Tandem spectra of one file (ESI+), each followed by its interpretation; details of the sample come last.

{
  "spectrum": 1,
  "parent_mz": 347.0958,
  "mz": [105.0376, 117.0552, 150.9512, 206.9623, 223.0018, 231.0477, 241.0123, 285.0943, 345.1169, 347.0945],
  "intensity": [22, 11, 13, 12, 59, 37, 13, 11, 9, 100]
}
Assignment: Tentative composition C12H20NaO10+. A better scan would help confirm this. Retention time: 1.7 min.

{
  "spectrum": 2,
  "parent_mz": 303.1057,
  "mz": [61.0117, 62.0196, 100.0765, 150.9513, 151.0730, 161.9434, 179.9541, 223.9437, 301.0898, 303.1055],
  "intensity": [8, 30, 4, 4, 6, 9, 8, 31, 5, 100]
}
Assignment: Reads as metal adduct ion. Retention time: 1.7 min.

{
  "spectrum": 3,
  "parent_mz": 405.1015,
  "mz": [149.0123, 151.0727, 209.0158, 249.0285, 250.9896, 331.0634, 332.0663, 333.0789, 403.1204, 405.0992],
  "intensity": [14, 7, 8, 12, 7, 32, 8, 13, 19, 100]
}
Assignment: Likely iron adduct ion: FeC14H27N3O5S+. Retention time: 1.7 min.

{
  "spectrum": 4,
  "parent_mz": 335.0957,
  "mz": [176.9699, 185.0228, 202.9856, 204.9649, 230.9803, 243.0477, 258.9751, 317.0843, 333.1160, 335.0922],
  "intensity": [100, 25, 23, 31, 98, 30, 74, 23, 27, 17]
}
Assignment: Tentative composition C11H20NaO10+. A better scan would help confirm this. Much of the strong signal is not assigned to this ion. Retention time: 1.7 min.

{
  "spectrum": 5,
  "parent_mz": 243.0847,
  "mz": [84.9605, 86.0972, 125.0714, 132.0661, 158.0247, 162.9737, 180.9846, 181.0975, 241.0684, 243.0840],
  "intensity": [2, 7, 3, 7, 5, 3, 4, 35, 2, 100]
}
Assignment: By mass alone: 132.0661 C5H10NO3+, 125.0714 C6H9N2O+. No formula scored well. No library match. Retention time: 1.7 min.

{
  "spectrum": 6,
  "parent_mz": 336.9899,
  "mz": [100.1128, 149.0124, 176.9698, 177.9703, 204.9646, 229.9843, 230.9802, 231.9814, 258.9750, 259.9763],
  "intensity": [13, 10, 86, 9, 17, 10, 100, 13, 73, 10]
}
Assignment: Reads as inorganic or metal-containing ion. Retention time: 1.7 min.

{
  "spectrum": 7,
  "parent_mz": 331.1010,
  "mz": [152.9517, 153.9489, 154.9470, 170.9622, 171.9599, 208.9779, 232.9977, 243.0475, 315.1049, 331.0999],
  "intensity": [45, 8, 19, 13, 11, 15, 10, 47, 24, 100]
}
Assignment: Likely iron adduct ion: FeC12H25N3O2S+. Retention time: 1.7 min.

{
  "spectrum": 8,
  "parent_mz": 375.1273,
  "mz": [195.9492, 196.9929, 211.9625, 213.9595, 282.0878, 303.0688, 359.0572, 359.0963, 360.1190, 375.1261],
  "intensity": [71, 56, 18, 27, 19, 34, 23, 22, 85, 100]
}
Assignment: No formula scored well. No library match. Retention time: 1.7 min.

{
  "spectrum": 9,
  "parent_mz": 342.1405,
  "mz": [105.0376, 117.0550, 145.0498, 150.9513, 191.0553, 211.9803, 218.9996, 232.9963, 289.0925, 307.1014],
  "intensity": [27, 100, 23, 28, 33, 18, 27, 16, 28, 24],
  "ion": ["", "C5H9O3+", "C6H9O4+", "", "C7H11O6+", "", "", "", "C12H17O8+ loss of 2 H2O + NH3", ""]
}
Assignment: C12H24NO10+; most likely C12H20O10 as [M+NH4]+. No structure assigned. Retention time: 1.7 min.

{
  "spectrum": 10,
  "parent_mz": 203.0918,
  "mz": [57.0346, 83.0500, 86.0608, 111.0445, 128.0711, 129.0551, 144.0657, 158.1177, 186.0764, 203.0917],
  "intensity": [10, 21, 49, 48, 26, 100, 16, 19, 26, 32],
  "ion": ["C3H5O+", "C5H7O+", "", "C6H7O2+ loss of C3H8O3", "", "C6H9O3+ loss of C3H6O2", "", "", "", "C9H15O5+ (precursor)"]
}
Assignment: Tentative composition C9H15O5+. This ion alone may not settle the call. Retention time: 1.7 min.

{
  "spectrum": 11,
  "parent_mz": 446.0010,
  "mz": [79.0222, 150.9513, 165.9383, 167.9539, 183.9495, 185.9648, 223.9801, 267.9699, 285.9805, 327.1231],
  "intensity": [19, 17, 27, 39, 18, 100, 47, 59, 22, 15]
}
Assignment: Reads as inorganic or metal-containing ion. Retention time: 1.7 min.

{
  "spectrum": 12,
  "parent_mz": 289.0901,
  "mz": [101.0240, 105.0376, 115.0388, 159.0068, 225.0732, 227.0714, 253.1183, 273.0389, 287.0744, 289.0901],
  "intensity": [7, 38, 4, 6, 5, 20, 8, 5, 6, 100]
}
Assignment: Ranked ion formulas (unconfirmed): C16H17O3S+ (score 0.51, explains 64%). Under C16H17O3S+: peaks explained: 227.0714 C14H11O3+, 225.0732 C15H13S+, 115.0388 C5H7O3+, 105.0376 C4H9OS+, 101.0240 C4H5O3+. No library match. Retention time: 1.7 min.

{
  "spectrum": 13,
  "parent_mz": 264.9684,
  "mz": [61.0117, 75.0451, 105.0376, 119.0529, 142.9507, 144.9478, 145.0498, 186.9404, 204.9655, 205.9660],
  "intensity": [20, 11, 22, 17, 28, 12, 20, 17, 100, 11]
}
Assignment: No formula scored well. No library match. Retention time: 1.7 min.

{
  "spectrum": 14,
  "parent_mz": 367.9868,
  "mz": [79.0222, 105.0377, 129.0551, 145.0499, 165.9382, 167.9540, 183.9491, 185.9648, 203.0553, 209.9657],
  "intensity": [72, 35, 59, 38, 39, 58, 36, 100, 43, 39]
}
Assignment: By mass alone: 129.0551 C6H9O3+. Ranked ion formulas (unconfirmed): C9H12N3O7P2S+ (score 0.11, explains 87%). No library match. Retention time: 1.7 min.

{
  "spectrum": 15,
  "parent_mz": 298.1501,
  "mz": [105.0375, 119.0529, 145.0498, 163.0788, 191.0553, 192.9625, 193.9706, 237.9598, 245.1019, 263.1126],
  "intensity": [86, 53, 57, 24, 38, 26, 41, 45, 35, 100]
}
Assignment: The ion is C11H24NO8+. A better scan would help confirm this. Much of the strong signal is not assigned to this ion. Retention time: 1.7 min.

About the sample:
Organism or sample type: Fusarium fujikuroi
Acquired on: Q Exactive
Material: culture extract
Treatment: unconditioned medium control
Medium: low-nitrogen ICI medium (6 mM NH4NO3)
Dataset: Fusarium
Keywords: Co-Culture 10% ICI 100% ICI
